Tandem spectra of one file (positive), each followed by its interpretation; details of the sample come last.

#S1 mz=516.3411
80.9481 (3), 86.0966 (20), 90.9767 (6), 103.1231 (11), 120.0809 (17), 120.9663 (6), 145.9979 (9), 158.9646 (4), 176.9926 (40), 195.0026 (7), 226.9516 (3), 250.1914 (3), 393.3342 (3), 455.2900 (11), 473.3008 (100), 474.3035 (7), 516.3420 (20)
Probably LPE O-20:1, C25H52NO6P, as [M+Na]+. (p = 0.71). tR 462 s.
Peak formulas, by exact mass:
  516.3420: precursor
  473.3008: C23H47NaO6P+ (C2H5N lost)
  455.2900: C23H45NaO5P+ (C2H7NO lost)
  195.0026: C3H9NaO6P+
  176.9926: C3H7NaO5P+
  145.9979: C2H6NNaO3P+
  120.0809: C8H10N+
  86.0966: C5H12N+

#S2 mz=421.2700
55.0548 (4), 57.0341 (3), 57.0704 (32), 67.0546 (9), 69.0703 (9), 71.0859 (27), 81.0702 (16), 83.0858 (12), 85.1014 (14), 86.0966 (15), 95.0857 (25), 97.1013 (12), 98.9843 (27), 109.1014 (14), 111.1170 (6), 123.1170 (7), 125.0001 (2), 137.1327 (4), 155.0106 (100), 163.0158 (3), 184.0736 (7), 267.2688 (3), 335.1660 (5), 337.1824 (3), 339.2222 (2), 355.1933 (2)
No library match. No confident formula. Low-mass fragments fit 123.1170 C9H15+, 111.1170 C8H15+, 109.1014 C8H13+, 97.1013 C7H13+, 95.0857 C7H11+, 86.0966 C5H12N+, 85.1014 C6H13+, 83.0858 C6H11+, 81.0702 C6H9+, 71.0859 C5H11+, 69.0703 C5H9+, 67.0546 C5H7+, 57.0704 C4H9+. tR 464 s.

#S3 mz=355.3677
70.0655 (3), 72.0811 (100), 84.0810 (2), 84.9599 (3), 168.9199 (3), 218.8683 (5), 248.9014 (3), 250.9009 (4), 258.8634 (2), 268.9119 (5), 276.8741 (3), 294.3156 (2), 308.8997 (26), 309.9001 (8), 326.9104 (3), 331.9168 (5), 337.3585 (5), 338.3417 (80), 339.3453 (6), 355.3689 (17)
C22H47N2O+; most likely C22H46N2O as [M+H]+. No structure assigned. (p = 0.82). tR 465 s.
Peak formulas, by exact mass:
  355.3689: precursor
  338.3417: C22H44NO+ (NH3 lost)
  337.3585: C22H45N2+ (H2O lost)
  72.0811: C4H10N+

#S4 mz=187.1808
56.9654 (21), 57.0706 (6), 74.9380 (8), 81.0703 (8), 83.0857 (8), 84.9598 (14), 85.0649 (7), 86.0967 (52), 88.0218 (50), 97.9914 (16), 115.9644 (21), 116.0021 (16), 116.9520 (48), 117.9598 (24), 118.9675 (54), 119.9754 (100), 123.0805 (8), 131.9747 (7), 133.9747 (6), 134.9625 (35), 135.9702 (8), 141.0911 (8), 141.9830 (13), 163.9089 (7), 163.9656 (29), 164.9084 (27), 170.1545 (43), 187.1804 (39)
Ion formula probably C10H23N2O+. Some main peaks are unassigned, so the spectrum may be mixed. tR 532 s.

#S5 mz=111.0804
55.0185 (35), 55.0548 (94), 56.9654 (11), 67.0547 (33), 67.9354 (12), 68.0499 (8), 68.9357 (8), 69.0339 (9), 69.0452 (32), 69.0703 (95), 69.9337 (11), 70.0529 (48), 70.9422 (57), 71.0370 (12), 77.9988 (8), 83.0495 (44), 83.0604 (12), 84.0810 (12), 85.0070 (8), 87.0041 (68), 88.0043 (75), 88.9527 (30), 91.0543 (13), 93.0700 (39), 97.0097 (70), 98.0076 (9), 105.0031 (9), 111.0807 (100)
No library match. No confident formula. Neutral losses: H2O to 93.0700, C2H4 to 83.0495, C2H2O to 69.0703, C4H8 to 55.0185. Low-mass fragments fit 93.0700 C7H9+, 83.0604 C4H7N2+, 83.0495 C5H7O+, 69.0703 C5H9+, 69.0452 C3H5N2+, 69.0339 C4H5O+, 68.0499 C4H6N+, 67.0547 C5H7+, 55.0548 C4H7+, 55.0185 C3H3O+. tR 538 s.

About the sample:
Species: Homo sapiens
Instrument: Q Exactive
Material: feces
Method: C18 positive ESI, Q Exactive
Clinical group: healthy
Extract: ethanol-water (9:1)
Project: Amerindians UrbanizationGradient
